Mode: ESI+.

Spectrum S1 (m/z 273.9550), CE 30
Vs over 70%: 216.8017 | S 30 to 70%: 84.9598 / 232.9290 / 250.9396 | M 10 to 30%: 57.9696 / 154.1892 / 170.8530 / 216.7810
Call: Reads as inorganic or metal-containing ion. (p = 0.80). It comes off at 627 s.

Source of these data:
Species: Arabidopsis thaliana
Acquired on: Thermo Q Exactive HF hybrid Orbitrap
Material: plant tissue
Method: HILIC amide, positive mode
Data set: Arabidopsis Nit1 knockout metabolomics
